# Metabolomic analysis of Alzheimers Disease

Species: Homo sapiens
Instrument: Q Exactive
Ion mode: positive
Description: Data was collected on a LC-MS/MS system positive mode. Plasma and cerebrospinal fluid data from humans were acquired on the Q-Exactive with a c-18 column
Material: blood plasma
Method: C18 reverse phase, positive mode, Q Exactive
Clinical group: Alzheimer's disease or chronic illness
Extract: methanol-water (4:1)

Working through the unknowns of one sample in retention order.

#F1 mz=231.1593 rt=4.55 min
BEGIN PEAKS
57.071 27 C4H9+
81.071 13 C6H9+
83.086 12 C6H11+
91.055 11 C7H7+
105.070 10 C8H9+
107.086 7 C8H11+
133.101 8 C10H13+ (C2H10O4 lost)
149.133 21 C11H17+ (CH6O4 lost)
159.117 10 C12H15+ (H8O4 lost)
161.097 9 C11H13O+ (CH10O3 lost)
167.143 12 C11H19O+ (CH2O2 + H2O lost)
167.949 7
175.016 100
213.166 9
END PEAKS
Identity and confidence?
Ion formula C12H23O4+; adduct and structure open. Class: Fatty Acyls. Confidence 1.00.

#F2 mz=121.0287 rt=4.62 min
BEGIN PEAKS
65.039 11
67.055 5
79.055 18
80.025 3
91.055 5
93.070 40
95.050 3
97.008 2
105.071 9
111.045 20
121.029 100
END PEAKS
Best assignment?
Ion formula C7H5O2+; adduct and structure open.

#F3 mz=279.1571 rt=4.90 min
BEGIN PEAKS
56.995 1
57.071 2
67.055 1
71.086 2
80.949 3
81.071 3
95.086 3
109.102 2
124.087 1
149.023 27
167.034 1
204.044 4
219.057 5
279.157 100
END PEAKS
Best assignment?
Ion formula probably C14H24NaO4+. This scan alone may not settle the call.

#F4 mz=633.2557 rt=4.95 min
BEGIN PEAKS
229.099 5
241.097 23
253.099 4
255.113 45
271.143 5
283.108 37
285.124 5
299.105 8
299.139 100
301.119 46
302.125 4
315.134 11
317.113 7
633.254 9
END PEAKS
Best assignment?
Ion formula probably C33H37N4O9+. This spectrum alone may not be enough to confirm it.

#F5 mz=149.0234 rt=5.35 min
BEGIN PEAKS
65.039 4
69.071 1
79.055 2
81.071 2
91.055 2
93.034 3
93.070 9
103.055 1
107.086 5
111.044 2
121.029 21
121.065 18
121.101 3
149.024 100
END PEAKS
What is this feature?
Ion formula C8H5O3+; adduct and structure open. Possibly formed in the source.

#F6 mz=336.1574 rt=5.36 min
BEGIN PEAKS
56.050 4
81.071 3
123.117 11 C9H15+
124.112 30 C8H14N+
136.053 100 C5H11ClNO+
162.068 4
242.139 7 C12H20NO4+ (C3H7ClO lost)
336.157 16 C15H27ClNO5+ (precursor)
END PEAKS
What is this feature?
Ion formula probably C15H27ClNO5+. Confidence 0.50.
Possible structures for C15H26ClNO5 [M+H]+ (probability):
  CC1(C)CC(OC(=O)CCC(=O)O)CC(C)(C)N1OCCCl (in silico), p=15%
  something else, p=85%

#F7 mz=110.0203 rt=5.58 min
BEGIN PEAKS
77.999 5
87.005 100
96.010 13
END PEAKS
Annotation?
Reads as magnesium adduct ion (MgC2H4N3O+). Confidence 0.92.

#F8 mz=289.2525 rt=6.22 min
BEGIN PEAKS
81.070 15 C6H9+
95.086 18 C7H11+
107.086 16 C8H11+
109.102 17 C8H13+
121.101 14 C9H13+
123.117 16 C9H15+
135.117 12 C10H15+
147.117 12 C11H15+
149.133 21 C11H17+
161.133 11 C12H17+
163.148 11 C12H19+
215.179 10
271.242 31
289.252 100 C20H33O+ (precursor)
END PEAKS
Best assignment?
Ion formula C20H33O+; adduct and structure open. Class: Prenol lipids. Confidence 1.00.

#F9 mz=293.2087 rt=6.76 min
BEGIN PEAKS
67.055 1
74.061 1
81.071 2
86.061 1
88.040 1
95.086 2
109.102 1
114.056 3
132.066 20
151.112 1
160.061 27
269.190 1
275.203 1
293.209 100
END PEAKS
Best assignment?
Ion formula probably C16H30NaO3+. Another ion of the same compound would help confirm this.

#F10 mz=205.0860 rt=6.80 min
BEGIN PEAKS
57.071 8 C4H9+
72.938 3
113.964 34
121.029 3
131.974 26
149.023 100 C8H5O3+ (C4H8 lost)
154.990 5
END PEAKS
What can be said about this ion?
[M+H-H2O]+ of C12H14O4, probably Monobutyl phthalate, CCCCOC(=O)c1ccccc1C(=O)O. Class: Benzene and substituted derivatives. Confidence 0.74.
Possible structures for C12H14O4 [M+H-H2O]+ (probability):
  Monobutyl phthalate, CCCCOC(=O)c1ccccc1C(=O)O, p=74%
  something else, p=26%

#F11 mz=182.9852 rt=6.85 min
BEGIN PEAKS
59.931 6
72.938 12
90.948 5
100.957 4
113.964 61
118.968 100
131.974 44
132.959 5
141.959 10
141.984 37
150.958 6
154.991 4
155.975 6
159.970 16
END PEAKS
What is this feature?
Reads as inorganic or metal-containing ion. Confidence 0.80.

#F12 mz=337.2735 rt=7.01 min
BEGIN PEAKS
67.055 22 C5H7+
69.071 15 C5H9+
81.071 45 C6H9+
83.086 15 C6H11+
95.086 61 C7H11+
97.102 14 C7H13+
109.102 43 C8H13+
121.101 16 C9H13+
123.117 20 C9H15+
133.101 14 C10H13+
135.117 19 C10H15+
291.268 13 C20H35O+ (CH2O2 lost)
309.279 62
337.273 100 C21H37O3+ (precursor)
END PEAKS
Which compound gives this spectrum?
Ion formula C21H37O3+; adduct and structure open. Confidence 1.00.

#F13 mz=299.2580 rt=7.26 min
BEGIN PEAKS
62.061 38
81.071 78 C6H9+
93.071 62 C7H9+
95.086 72 C7H11+
107.086 94 C8H11+
109.102 42 C8H13+
119.086 45 C9H11+
121.102 80 C9H13+
135.117 49 C10H15+
149.133 62 C11H17+
175.112 54
237.006 39
255.211 78
283.206 100
END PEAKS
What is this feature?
Ion formula probably C18H35O3+. Confidence 0.84.

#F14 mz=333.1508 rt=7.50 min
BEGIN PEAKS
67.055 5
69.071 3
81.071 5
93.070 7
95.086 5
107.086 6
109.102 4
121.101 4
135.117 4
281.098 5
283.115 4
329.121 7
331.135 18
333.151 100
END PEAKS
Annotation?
Small ions: 135.117 C10H15+, 121.101 C9H13+, 109.102 C8H13+, 107.086 C8H11+, 95.086 C7H11+, 93.070 C7H9+, 81.071 C6H9+, 69.071 C5H9+, 67.055 C5H7+.

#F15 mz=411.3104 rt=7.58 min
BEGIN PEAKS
55.055 10 C4H7+
69.034 70 C4H5O+
69.071 9 C5H9+
81.034 23 C5H5O+
81.070 13 C6H9+
83.050 40 C5H7O+
83.086 12 C6H11+
95.086 12 C7H11+
99.045 14 C5H7O2+
109.102 9 C8H13+
111.044 21 C6H7O2+
121.102 10 C9H13+
129.055 100 C6H9O3+
411.310 12 C24H43O5+ (precursor)
END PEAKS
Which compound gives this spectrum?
[M+H-H2O]+ of C24H44O6; a weak lead is Sorbitan monooleate, CCCCCCCCC=CCCCCCCCC(=O)OCC(O)C1OCC(O)C1O or something close to it. Confidence 0.52.
Possible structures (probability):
  Sorbitan monooleate, CCCCCCCCC=CCCCCCCCC(=O)OCC(O)C1OCC(O)C1O as [M+H-H2O]+, p=42%
  CCCCCCCCC=CCCCCCCCC(=O)OC1COC2C(O)COC12 as [M+H]+, p=22%
  CCCCCCCCC=CCCCCCCCC(=O)OC(CO)C1OCC(O)C1O as [M+H-H2O]+, p=5%
  something else, p=31%

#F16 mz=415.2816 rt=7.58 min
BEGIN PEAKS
67.055 6 C5H7+
81.070 11 C6H9+
95.086 8 C7H11+
97.065 10 C6H9O+
105.070 6 C8H9+
109.065 12 C7H9O+
119.086 85 C9H11+
133.101 6 C10H13+
135.081 9 C9H11O+
145.101 6 C11H13+
159.117 6 C12H15+
205.160 7 C14H21O+
397.310 8
415.281 100 C24H40NaO4+ (precursor)
END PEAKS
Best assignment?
Likely formula C24H40O4 ([M+Na]+, ion C24H40NaO4+). Confidence 0.90.
Possible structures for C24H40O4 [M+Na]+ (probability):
  Deoxycholic acid, CC(CCC(=O)O)C1CCC2C3CCC4CC(O)CCC4(C)C3CC(O)C12C, p=48%
  CCCCCC=CCC=CCC=CCC=CCCCC(=O)OCCOCCO (in silico), p=3%
  something else, p=49%

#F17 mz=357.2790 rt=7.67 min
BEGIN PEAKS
81.071 13 C6H9+
95.086 13 C7H11+
131.086 10 C10H11+
133.101 10 C10H13+
171.117 15 C13H15+
185.133 12 C14H17+
199.149 11 C15H19+
213.164 13 C16H21+
227.180 19 C17H23+
241.195 12 C18H25+
295.242 14
297.257 41
339.269 26 C24H35O+ (H2O lost)
357.279 100 C24H37O2+ (precursor)
END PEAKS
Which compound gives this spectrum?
Ion formula C24H37O2+; adduct and structure open. Confidence 0.99.
Possible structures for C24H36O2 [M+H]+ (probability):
  CC(=O)OC1CCC2(C)C(CCC3C2CCC24C=CCCC2CCC34)C1, p=6%
  something else, p=94%

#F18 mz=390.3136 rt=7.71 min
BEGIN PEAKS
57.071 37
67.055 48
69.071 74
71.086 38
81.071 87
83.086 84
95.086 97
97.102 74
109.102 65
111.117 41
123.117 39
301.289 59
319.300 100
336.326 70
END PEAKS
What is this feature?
Small ions: 123.117 C9H15+, 111.117 C8H15+, 109.102 C8H13+, 97.102 C7H13+, 95.086 C7H11+, 83.086 C6H11+, 81.071 C6H9+, 71.086 C5H11+, 67.055 C5H7+.

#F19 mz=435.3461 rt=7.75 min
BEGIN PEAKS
67.055 25 C5H7+
69.071 26 C5H9+
71.086 69 C5H11+
81.071 45 C6H9+
83.086 25 C6H11+
93.071 24 C7H9+
95.086 46 C7H11+
99.081 42 C6H11O+
109.101 35 C8H13+
119.086 23 C9H11+
247.167 23
291.268 24 C20H35O+
389.342 100 C26H45O2+ (CH2O2 lost)
417.332 56
END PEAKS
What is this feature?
Ion formula probably C27H47O4+.

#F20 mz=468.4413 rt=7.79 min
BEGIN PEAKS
57.071 5 C4H9+
62.061 17 C2H8NO+
81.071 6 C6H9+
83.086 3
84.082 5 C5H10N+
85.065 8 C5H9O+
102.092 20 C5H12NO+
123.117 5 C9H15+
311.295 54 C20H39O2+
328.321 8 C20H42NO2+
368.352 82 C23H46NO2+
468.442 100 C29H58NO3+ (precursor)
END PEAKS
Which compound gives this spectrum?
Likely CCCCCCCCCCCCCCCCCC(=O)OCCN1C(C)(C)CC(O)CC1(C)C or a close isomer (C29H57NO3, [M+H]+). Class: Fatty Acyls. Confidence 0.72.
Possible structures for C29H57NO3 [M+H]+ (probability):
  CCCCCCCCCCCCCCCCCC(=O)OCCN1C(C)(C)CC(O)CC1(C)C, p=72%
  something else, p=28%

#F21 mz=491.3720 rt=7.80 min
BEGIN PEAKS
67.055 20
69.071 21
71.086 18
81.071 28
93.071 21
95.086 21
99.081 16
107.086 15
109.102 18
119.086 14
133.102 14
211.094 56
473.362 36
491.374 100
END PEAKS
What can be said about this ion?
Small ions: 133.102 C10H13+, 119.086 C9H11+, 109.102 C8H13+, 107.086 C8H11+, 99.081 C6H11O+, 95.086 C7H11+, 93.071 C7H9+, 81.071 C6H9+, 71.086 C5H11+, 69.071 C5H9+, 67.055 C5H7+.

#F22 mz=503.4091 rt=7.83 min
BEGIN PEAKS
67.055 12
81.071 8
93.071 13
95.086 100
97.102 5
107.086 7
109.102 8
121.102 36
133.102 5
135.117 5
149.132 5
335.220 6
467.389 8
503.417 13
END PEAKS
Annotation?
Candidate ion formulas, none certain: C32H55O4+, score 0.89. If right, neutral C32H54O4, [M+H]+. If C32H55O4+: peaks explained: 467.389 C32H51O2+, 149.132 C11H17+, 135.117 C10H15+, 133.102 C10H13+, 121.102 C9H13+, 109.102 C8H13+, 107.086 C8H11+, 97.102 C7H13+, 95.086 C7H11+, 93.071 C7H9+, 81.071 C6H9+, 67.055 C5H7+.

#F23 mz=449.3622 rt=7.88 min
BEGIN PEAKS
67.055 32 C5H7+
69.071 35 C5H9+
81.071 48 C6H9+
93.070 34 C7H9+
95.086 47 C7H11+
109.102 28 C8H13+
119.086 36 C9H11+
121.102 30 C9H13+
175.148 26 C13H19+
389.342 37 C26H45O2+ (C2H4O2 lost)
403.357 82
413.341 78
431.352 100
449.363 68 C28H49O4+ (precursor)
END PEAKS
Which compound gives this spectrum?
Ion formula C28H49O4+; adduct and structure open. Confidence 0.93.

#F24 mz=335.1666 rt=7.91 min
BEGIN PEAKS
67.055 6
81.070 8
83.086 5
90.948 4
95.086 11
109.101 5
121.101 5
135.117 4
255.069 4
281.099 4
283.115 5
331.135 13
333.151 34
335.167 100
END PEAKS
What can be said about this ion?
Reads as iron adduct ion (FeC18H31O2+). Confidence 0.57.

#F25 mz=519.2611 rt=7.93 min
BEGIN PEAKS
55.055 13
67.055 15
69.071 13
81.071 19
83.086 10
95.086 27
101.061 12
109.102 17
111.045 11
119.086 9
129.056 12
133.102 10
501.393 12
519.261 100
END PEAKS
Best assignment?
Small ions: 133.102 C10H13+, 129.056 C6H9O3+, 119.086 C9H11+, 111.045 C6H7O2+, 109.102 C8H13+, 95.086 C7H11+, 81.071 C6H9+.

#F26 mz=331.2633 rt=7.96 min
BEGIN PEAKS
67.055 11 C5H7+
81.071 23 C6H9+
93.070 11 C7H9+
95.086 24 C7H11+
105.070 13 C8H9+
109.101 13 C8H13+
119.086 15 C9H11+
121.101 16 C9H13+
123.117 11 C9H15+
133.101 19 C10H13+
135.117 14 C10H15+
147.117 12 C11H15+
161.133 17 C12H17+
331.263 100 C22H35O2+ (precursor)
END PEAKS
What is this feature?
A weak lead: FA 22:4;O, C22H36O3, [M+H-H2O]+. Confidence 0.84.

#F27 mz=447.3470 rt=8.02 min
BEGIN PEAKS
69.071 32 C5H9+
81.071 32 C6H9+
83.086 21 C6H11+
95.086 31 C7H11+
107.086 20 C8H11+
109.102 24 C8H13+
119.086 27 C9H11+
121.102 19 C9H13+
133.101 23 C10H13+
387.326 49 C26H43O2+ (C2H4O2 lost)
401.342 40 C27H45O2+ (CH2O2 lost)
411.326 73
429.335 68
447.346 100 C28H47O4+ (precursor)
END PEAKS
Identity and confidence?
Ion formula C28H47O4+; adduct and structure open. Confidence 0.98.

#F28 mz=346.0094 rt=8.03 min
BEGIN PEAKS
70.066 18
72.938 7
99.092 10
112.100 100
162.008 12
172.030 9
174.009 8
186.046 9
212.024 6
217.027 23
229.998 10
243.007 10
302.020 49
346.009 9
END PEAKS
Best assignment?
Precursor loses CO2 to 302.020. Small ions: 99.092 C5H11N2+, 70.066 C4H8N+.

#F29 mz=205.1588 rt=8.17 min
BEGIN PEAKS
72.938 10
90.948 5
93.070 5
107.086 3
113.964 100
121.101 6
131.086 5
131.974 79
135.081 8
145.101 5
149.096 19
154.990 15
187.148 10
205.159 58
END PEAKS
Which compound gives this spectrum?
Ion formula C14H21O+; adduct and structure open. Much of the strong signal is not assigned to this ion.
